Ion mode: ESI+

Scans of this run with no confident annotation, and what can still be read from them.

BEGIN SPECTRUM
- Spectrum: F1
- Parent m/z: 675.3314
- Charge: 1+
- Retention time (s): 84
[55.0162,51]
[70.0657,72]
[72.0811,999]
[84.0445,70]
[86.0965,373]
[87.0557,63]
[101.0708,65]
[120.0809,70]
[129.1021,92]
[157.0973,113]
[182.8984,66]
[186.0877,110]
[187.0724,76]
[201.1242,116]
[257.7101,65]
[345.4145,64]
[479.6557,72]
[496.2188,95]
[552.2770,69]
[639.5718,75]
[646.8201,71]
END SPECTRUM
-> Small ions: 157.0973 C7H13N2O2+, 129.1021 C6H13N2O+, 120.0809 C8H10N+, 101.0708 C4H9N2O+, 87.0557 C3H7N2O+, 86.0965 C5H12N+, 84.0445 C4H6NO+, 72.0811 C4H10N+, 70.0657 C4H8N+. Often a marker: 86.0965 (leucine or isoleucine immonium); isomers are possible.

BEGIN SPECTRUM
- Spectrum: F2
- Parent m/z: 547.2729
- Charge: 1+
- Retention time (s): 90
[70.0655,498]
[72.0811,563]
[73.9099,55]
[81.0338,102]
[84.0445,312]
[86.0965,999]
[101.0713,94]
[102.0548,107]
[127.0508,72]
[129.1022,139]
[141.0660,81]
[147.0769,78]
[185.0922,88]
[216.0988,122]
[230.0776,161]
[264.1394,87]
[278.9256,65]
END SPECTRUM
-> Tentative formulas, best first: C20H44N4O11P+ (93% of fragment height). Small ions: 147.0769 C5H11N2O3+, 141.0660 C6H9N2O2+, 129.1022 C6H13N2O+, 127.0508 C5H7N2O2+, 102.0548 C4H8NO2+, 101.0713 C4H9N2O+, 86.0965 C5H12N+, 84.0445 C4H6NO+, 81.0338 C5H5O+, 72.0811 C4H10N+, 70.0655 C4H8N+. Often a marker: 86.0965 (leucine or isoleucine immonium), 84.0445 (glutamate or glutamine fragment), 70.0655 (proline immonium); isomers are possible.

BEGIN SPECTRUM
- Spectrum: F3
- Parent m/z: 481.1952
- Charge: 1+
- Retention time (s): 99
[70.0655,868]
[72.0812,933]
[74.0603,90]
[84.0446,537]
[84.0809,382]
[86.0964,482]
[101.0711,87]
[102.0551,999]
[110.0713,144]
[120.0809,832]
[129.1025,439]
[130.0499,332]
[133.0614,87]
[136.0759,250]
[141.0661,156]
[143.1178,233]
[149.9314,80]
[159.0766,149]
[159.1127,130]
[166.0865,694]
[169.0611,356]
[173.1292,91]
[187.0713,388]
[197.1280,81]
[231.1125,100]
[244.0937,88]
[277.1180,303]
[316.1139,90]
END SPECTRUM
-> Small ions: 169.0611 C7H9N2O3+, 159.1127 C7H15N2O2+, 159.0766 C6H11N2O3+, 143.1178 C7H15N2O+, 141.0661 C6H9N2O2+, 136.0759 C8H10NO+, 130.0499 C5H8NO3+, 129.1025 C6H13N2O+, 120.0809 C8H10N+, 110.0713 C5H8N3+, 102.0551 C4H8NO2+, 101.0711 C4H9N2O+, 86.0964 C5H12N+, 84.0809 C5H10N+, 84.0446 C4H6NO+, 74.0603 C3H8NO+, 72.0812 C4H10N+, 70.0655 C4H8N+. Often a marker: 136.0759 (tyrosine immonium), 120.0809 (phenylalanine immonium), 86.0964 (leucine or isoleucine immonium); isomers are possible.

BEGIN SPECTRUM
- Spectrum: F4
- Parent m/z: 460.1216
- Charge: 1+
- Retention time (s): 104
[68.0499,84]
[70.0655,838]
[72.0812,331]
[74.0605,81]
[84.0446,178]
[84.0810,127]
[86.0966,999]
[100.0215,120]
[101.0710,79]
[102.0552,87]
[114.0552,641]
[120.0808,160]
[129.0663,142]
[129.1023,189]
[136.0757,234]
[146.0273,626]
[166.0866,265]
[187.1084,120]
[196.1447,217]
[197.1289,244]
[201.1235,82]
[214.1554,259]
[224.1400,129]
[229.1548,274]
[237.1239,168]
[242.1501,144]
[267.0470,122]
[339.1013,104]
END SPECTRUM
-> Tentative formulas, best first: C18H26N3O7S2+ (100% of fragment height). Small ions: 166.0866 C9H12NO2+, 136.0757 C8H10NO+, 129.1023 C6H13N2O+, 129.0663 C5H9N2O2+, 120.0808 C8H10N+, 114.0552 C5H8NO2+, 102.0552 C4H8NO2+, 101.0710 C4H9N2O+, 86.0966 C5H12N+, 84.0810 C5H10N+, 84.0446 C4H6NO+, 74.0605 C3H8NO+, 72.0812 C4H10N+, 70.0655 C4H8N+, 68.0499 C4H6N+. Often a marker: 136.0757 (tyrosine immonium), 120.0808 (phenylalanine immonium), 86.0966 (leucine or isoleucine immonium); isomers are possible.

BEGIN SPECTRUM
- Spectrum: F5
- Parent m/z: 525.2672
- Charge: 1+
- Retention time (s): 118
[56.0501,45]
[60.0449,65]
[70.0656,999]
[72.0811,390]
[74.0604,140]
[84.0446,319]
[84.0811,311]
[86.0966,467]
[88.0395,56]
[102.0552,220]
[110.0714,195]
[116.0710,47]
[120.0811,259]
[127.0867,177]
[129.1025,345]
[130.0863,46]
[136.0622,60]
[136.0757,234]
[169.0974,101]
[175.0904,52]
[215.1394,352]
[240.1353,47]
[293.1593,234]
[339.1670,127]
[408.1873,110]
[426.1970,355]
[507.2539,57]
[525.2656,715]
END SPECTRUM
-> Tentative formulas, best first: C23H37N6O8+ (100% of fragment height). Small ions: 169.0974 C8H13N2O2+, 136.0757 C8H10NO+, 136.0622 C5H6N5+, 129.1025 C6H13N2O+, 127.0867 C6H11N2O+, 120.0811 C8H10N+, 110.0714 C5H8N3+, 102.0552 C4H8NO2+, 88.0395 C3H6NO2+, 86.0966 C5H12N+, 84.0811 C5H10N+, 84.0446 C4H6NO+, 74.0604 C3H8NO+, 72.0811 C4H10N+, 70.0656 C4H8N+, 60.0449 C2H6NO+. Often a marker: 136.0757 (tyrosine immonium), 120.0811 (phenylalanine immonium), 110.0714 (histidine immonium); isomers are possible.

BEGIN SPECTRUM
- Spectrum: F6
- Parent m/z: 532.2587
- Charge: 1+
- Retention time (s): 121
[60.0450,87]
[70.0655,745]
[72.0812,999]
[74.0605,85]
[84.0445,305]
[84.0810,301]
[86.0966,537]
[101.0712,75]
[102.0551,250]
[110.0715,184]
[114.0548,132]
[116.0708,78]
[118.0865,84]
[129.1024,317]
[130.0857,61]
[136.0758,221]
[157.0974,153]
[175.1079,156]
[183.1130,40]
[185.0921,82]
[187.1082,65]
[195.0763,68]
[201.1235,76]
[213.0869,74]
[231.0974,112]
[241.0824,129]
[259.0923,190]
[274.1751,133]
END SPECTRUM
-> Tentative formulas, best first: C26H38N5O5S+ (100% of fragment height). Small ions: 157.0974 C7H13N2O2+, 136.0758 C8H10NO+, 129.1024 C6H13N2O+, 118.0865 C5H12NO2+, 116.0708 C5H10NO2+, 114.0548 C5H8NO2+, 110.0715 C5H8N3+, 102.0551 C4H8NO2+, 101.0712 C4H9N2O+, 86.0966 C5H12N+, 84.0810 C5H10N+, 84.0445 C4H6NO+, 74.0605 C3H8NO+, 72.0812 C4H10N+, 70.0655 C4H8N+, 60.0450 C2H6NO+. Often a marker: 136.0758 (tyrosine immonium), 110.0715 (histidine immonium), 86.0966 (leucine or isoleucine immonium); isomers are possible.

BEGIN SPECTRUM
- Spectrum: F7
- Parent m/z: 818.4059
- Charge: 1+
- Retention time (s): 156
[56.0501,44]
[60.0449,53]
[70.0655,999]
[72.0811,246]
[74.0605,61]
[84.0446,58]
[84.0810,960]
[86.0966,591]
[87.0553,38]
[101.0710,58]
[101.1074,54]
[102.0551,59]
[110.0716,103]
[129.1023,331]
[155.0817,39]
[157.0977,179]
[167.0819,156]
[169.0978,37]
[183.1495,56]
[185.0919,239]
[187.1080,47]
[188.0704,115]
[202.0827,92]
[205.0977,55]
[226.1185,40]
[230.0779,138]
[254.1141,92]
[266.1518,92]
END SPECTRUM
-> Small ions: 167.0819 C8H11N2O2+, 157.0977 C7H13N2O2+, 129.1023 C6H13N2O+, 110.0716 C5H8N3+, 102.0551 C4H8NO2+, 101.1074 C5H13N2+, 101.0710 C4H9N2O+, 86.0966 C5H12N+, 84.0810 C5H10N+, 84.0446 C4H6NO+, 74.0605 C3H8NO+, 72.0811 C4H10N+, 70.0655 C4H8N+, 60.0449 C2H6NO+. Often a marker: 86.0966 (leucine or isoleucine immonium), 84.0810 (lysine or pipecolate immonium), 70.0655 (proline immonium); isomers are possible.

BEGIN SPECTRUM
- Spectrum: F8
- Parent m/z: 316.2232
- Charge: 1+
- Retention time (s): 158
[56.0500,32]
[60.0448,27]
[69.0702,26]
[70.0654,234] C4H8N+
[72.0811,125] C4H10N+
[74.0603,18]
[84.0445,44] C4H6NO+
[84.0809,102] C5H10N+
[86.0965,999] C5H12N+
[87.0997,29]
[104.0528,23]
[109.1011,21]
[110.0714,51] C5H8N3+
[116.0707,23]
[120.0808,192] C8H10N+ (C7H20N2O4 lost)
[129.1023,95] C6H13N2O+ (C9H17NO3 lost)
[132.1019,69] C6H14NO2+ (C9H16N2O2 lost)
[136.0759,22]
[143.0817,22]
[143.1179,25]
[147.1127,20]
[157.1337,665] C8H17N2O+ (C7H13NO3 lost)
[158.1371,25]
[166.0871,18]
[175.1198,23]
[185.1286,192] C9H17N2O2+ (C6H13NO2 lost)
[201.1234,22]
[203.1397,33]
END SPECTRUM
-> [M+H]+ of C15H29N3O4; a weak lead is Ala-Leu-Ile, CCC(C)C(NC(=O)C(CC(C)C)NC(=O)C(C)N)C(=O)O or something close to it.

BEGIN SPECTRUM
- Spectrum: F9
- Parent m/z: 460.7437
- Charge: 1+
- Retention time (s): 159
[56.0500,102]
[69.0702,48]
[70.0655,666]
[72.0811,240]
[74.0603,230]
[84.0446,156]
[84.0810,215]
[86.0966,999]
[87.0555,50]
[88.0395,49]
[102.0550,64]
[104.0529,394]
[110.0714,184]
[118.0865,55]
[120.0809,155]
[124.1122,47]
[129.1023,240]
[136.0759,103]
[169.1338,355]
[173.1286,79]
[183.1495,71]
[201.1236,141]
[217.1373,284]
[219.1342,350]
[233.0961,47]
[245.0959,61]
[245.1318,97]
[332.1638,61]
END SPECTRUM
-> Small ions: 173.1286 C8H17N2O2+, 169.1338 C9H17N2O+, 136.0759 C8H10NO+, 129.1023 C6H13N2O+, 120.0809 C8H10N+, 118.0865 C5H12NO2+, 110.0714 C5H8N3+, 102.0550 C4H8NO2+, 87.0555 C3H7N2O+, 86.0966 C5H12N+, 84.0810 C5H10N+, 84.0446 C4H6NO+, 74.0603 C3H8NO+, 72.0811 C4H10N+, 70.0655 C4H8N+, 56.0500 C3H6N+. Often a marker: 120.0809 (phenylalanine immonium), 110.0714 (histidine immonium), 86.0966 (leucine or isoleucine immonium); isomers are possible.

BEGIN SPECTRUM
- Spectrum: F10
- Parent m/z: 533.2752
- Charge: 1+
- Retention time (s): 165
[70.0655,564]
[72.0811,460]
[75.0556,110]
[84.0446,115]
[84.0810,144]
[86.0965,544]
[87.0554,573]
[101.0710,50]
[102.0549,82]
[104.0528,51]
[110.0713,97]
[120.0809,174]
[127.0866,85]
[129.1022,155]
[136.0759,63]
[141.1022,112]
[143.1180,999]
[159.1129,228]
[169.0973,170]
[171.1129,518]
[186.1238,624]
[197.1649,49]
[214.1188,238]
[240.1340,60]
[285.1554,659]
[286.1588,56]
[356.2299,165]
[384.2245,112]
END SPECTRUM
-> Tentative formulas, best first: C30H37N4O5+ (97% of fragment height). Small ions: 171.1129 C8H15N2O2+, 169.0973 C8H13N2O2+, 159.1129 C7H15N2O2+, 143.1180 C7H15N2O+, 141.1022 C7H13N2O+, 136.0759 C8H10NO+, 129.1022 C6H13N2O+, 127.0866 C6H11N2O+, 120.0809 C8H10N+, 110.0713 C5H8N3+, 102.0549 C4H8NO2+, 87.0554 C3H7N2O+, 86.0965 C5H12N+, 84.0810 C5H10N+, 84.0446 C4H6NO+, 75.0556 C2H7N2O+, 72.0811 C4H10N+, 70.0655 C4H8N+. Often a marker: 120.0809 (phenylalanine immonium), 86.0965 (leucine or isoleucine immonium), 70.0655 (proline immonium); isomers are possible.

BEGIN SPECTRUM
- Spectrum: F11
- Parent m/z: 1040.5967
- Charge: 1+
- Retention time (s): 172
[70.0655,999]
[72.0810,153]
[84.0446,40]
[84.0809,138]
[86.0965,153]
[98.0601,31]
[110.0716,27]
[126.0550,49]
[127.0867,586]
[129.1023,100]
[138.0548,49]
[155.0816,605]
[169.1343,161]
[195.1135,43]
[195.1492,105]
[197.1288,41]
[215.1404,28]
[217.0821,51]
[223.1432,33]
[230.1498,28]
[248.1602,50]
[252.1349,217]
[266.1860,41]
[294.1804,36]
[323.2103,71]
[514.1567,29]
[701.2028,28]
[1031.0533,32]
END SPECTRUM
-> Small ions: 169.1343 C9H17N2O+, 155.0816 C7H11N2O2+, 129.1023 C6H13N2O+, 127.0867 C6H11N2O+, 86.0965 C5H12N+, 84.0809 C5H10N+, 72.0810 C4H10N+, 70.0655 C4H8N+. Often a marker: 86.0965 (leucine or isoleucine immonium), 70.0655 (proline immonium); isomers are possible.

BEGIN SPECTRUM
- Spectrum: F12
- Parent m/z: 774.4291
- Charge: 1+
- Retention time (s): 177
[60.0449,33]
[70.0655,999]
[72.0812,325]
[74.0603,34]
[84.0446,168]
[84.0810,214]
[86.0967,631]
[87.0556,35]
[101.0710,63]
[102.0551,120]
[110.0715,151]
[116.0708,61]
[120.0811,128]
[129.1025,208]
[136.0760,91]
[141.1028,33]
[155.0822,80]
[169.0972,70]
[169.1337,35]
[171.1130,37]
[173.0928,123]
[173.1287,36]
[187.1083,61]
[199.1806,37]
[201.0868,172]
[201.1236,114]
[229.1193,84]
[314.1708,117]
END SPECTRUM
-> Small ions: 173.0928 C7H13N2O3+, 169.0972 C8H13N2O2+, 155.0822 C7H11N2O2+, 136.0760 C8H10NO+, 129.1025 C6H13N2O+, 120.0811 C8H10N+, 116.0708 C5H10NO2+, 110.0715 C5H8N3+, 102.0551 C4H8NO2+, 101.0710 C4H9N2O+, 86.0967 C5H12N+, 84.0810 C5H10N+, 84.0446 C4H6NO+, 72.0812 C4H10N+, 70.0655 C4H8N+. Often a marker: 110.0715 (histidine immonium), 86.0967 (leucine or isoleucine immonium), 84.0810 (lysine or pipecolate immonium); isomers are possible.

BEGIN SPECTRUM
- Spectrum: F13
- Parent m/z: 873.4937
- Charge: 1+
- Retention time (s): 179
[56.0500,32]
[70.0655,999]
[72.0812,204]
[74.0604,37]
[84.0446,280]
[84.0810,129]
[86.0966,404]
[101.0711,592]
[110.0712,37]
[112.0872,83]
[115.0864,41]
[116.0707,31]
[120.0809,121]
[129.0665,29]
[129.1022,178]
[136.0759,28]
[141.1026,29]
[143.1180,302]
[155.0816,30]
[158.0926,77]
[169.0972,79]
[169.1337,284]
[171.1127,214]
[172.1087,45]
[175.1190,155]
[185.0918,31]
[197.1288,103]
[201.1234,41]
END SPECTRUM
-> Small ions: 171.1127 C8H15N2O2+, 169.1337 C9H17N2O+, 169.0972 C8H13N2O2+, 158.0926 C6H12N3O2+, 143.1180 C7H15N2O+, 129.1022 C6H13N2O+, 120.0809 C8H10N+, 112.0872 C5H10N3+, 101.0711 C4H9N2O+, 86.0966 C5H12N+, 84.0810 C5H10N+, 84.0446 C4H6NO+, 72.0812 C4H10N+, 70.0655 C4H8N+. Often a marker: 86.0966 (leucine or isoleucine immonium), 84.0446 (glutamate or glutamine fragment), 70.0655 (proline immonium); isomers are possible.

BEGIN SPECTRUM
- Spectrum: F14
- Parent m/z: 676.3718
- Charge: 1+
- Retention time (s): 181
[55.0548,45] C4H7+
[56.0501,56] C3H6N+
[70.0656,999] C4H8N+
[71.0689,48]
[72.0812,473] C4H10N+
[74.0603,54] C3H8NO+
[84.0447,140] C4H6NO+
[84.0810,201] C5H10N+
[86.0966,593] C5H12N+
[87.0554,49]
[87.0999,45]
[101.0711,82]
[102.0551,89] C4H8NO2+
[104.0530,57]
[110.0715,127]
[120.0809,145] C8H10N+
[129.1025,210]
[136.0759,113] C8H10NO+
[171.1135,71]
[173.1289,76]
[181.0973,206]
[183.1128,54]
[199.1076,125]
[201.1238,78]
[214.1192,61]
[215.1400,50]
[280.1657,77]
[463.2583,61]
END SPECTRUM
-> Ion formula probably C27H59NNaO16+. This ion alone may not settle the call.

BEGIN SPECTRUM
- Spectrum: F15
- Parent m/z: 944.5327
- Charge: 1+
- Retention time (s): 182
[70.0655,999] C4H8N+
[72.0811,145] C4H10N+
[84.0446,297] C4H6NO+
[84.0810,104] C5H10N+
[86.0966,899] C5H12N+
[101.0710,303] C4H9N2O+
[110.0715,85] C5H8N3+
[112.0871,105] C5H10N3+
[116.0709,44] C5H10NO2+
[120.0811,104] C8H10N+
[126.0551,43] C6H8NO2+
[129.0663,36]
[129.1026,135] C6H13N2O+
[131.1181,44] C6H15N2O+
[143.1183,45] C7H15N2O+
[158.0927,89] C6H12N3O2+
[169.1339,345] C9H17N2O+
[171.1130,78] C8H15N2O2+
[172.1076,34]
[175.1192,127] C6H15N4O2+
[185.0922,30]
[197.1281,144] C10H17N2O2+
[226.1194,30]
[231.1140,79]
[242.1506,158] C11H20N3O3+
[259.1761,40] C11H23N4O3+
[411.2349,31]
[944.5366,32] precursor
END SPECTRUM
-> Ion formula probably C43H70N13O11+.
